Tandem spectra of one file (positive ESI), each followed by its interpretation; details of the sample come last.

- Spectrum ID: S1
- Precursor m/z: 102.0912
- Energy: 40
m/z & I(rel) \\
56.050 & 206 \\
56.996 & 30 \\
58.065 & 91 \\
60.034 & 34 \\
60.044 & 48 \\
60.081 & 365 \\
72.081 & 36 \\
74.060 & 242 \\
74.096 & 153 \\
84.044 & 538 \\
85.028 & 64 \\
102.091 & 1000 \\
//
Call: The ion is C5H12NO+. Likely class: Carboxylic acids and derivatives. The spectrum may be mixed. Eluted at 9.6 min.
Peak formulas, by exact mass: 56.050 C3H6N+; 58.065 C3H8N+; 60.044 C2H6NO+; 60.081 C3H10N+; 72.081 C4H10N+; 74.060 C3H8NO+; 74.096 C4H12N+; 102.091 C5H12NO+ (precursor)

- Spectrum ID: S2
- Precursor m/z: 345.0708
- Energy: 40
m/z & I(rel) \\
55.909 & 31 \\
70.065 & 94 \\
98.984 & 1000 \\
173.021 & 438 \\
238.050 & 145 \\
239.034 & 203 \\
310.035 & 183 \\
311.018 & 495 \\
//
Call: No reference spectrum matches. Formula: undetermined. Small ions: 70.065 C4H8N+. The spectrum may be mixed. Eluted at 9.6 min.

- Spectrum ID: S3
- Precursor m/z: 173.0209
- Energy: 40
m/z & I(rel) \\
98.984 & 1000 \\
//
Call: Tentatively Glycerol 3-phosphate, O=P(O)(O)OCC(O)CO (C3H9O6P, [M+H]+). Eluted at 9.6 min.
Chance of each structure for C3H9O6P [M+H]+: Glycerol 3-phosphate, O=P(O)(O)OCC(O)CO, p=0.52; Glycerol 2-phosphate, O=P(O)(O)OC(CO)CO, p=0.13; not listed, p=0.35
Peak formulas, by exact mass: 98.984 H4O4P+

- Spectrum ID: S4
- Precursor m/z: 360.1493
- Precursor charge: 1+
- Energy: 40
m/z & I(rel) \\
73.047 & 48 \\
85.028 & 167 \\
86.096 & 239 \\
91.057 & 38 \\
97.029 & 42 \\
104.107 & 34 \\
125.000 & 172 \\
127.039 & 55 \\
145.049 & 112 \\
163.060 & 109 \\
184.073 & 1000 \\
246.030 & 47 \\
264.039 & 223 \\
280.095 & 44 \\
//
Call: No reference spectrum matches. Formula: undetermined. Small ions: 163.060 C6H11O5+, 127.039 C6H7O3+, 86.096 C5H12N+, 85.028 C4H5O2+. Eluted at 9.6 min.

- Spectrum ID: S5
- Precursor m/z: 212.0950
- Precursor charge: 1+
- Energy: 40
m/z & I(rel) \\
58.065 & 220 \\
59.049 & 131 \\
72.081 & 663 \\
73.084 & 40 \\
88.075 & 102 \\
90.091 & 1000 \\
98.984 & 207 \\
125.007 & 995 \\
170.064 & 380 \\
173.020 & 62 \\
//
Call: Likely formula C7H17NO4S ([M+H]+, ion C7H18NO4S+). Likely class: Organic sulfonic acids and derivatives. Eluted at 9.6 min.
Chance of each structure for C7H17NO4S [M+H]+: C[N+](C)(CCO)CCCS(=O)(=O)[O-], p=0.34; CCN(CCO)CCCS(=O)(=O)O (in silico), p=0.04; not listed, p=0.62
Peak formulas, by exact mass: 58.065 C3H8N+; 59.049 C3H7O+; 72.081 C4H10N+; 88.075 C4H10NO+; 90.091 C4H12NO+

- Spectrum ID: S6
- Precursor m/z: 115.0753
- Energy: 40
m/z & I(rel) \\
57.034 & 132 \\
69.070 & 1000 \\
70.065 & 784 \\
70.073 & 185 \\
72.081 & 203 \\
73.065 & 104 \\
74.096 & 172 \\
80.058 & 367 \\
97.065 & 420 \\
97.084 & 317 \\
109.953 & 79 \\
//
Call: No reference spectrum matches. Formula: undetermined. Losses from the precursor: H2O to 97.065, CH2O2 to 69.070. Small ions: 97.065 C6H9O+, 73.065 C4H9O+, 70.065 C4H8N+, 69.070 C5H9+, 57.034 C3H5O+. The spectrum may be mixed. Eluted at 9.6 min.

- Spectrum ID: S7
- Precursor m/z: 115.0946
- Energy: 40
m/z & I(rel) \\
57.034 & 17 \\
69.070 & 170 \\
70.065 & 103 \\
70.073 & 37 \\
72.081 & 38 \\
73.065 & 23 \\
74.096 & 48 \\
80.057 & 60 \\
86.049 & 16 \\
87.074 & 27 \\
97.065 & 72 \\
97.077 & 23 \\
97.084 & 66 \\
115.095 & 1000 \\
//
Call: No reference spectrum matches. Formula: undetermined. Losses from the precursor: H2O to 97.084, H2O + NH3 to 80.057. The spectrum may be mixed. Eluted at 9.6 min.

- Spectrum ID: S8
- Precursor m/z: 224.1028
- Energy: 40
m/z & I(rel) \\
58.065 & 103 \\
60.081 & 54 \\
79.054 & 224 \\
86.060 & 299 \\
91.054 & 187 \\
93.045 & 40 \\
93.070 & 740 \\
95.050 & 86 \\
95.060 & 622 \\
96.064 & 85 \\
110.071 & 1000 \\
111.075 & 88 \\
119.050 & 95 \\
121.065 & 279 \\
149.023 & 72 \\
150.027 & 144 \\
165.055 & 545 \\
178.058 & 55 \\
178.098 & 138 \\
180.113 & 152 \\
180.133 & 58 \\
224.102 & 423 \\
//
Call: Likely formula C10H13N3O3 ([M+H]+, ion C10H14N3O3+). The spectrum may be mixed. Eluted at 9.6 min.
Chance of each structure for C10H13N3O3 [M+H]+: O=C(NC(Cc1cnc[nH]1)C(=O)O)C1CC1, p=0.08; 2-(but-2-enoylamino)-3-(1H-imidazol-5-yl)propanoic acid, CC=CC(=O)NC(Cc1cnc[nH]1)C(=O)O (in silico), p=0.04; not listed, p=0.88
Peak formulas, by exact mass: 58.065 C3H8N+; 60.081 C3H10N+; 79.054 C6H7+; 86.060 C4H8NO+; 91.054 C7H7+; 93.070 C7H9+; 95.060 C5H7N2+; 110.071 C5H8N3+; 119.050 C8H7O+; 121.065 C8H9O+; 149.023 C8H5O3+; 165.055 C9H9O3+; 178.098 C9H12N3O+; 180.113 C9H14N3O+; 224.102 C10H14N3O3+ (precursor)

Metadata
MS platform: Thermo Q Exactive HF-X Orbitrap
Method: data-dependent MS/MS, positive mode
Run type: pooled QC
Sample: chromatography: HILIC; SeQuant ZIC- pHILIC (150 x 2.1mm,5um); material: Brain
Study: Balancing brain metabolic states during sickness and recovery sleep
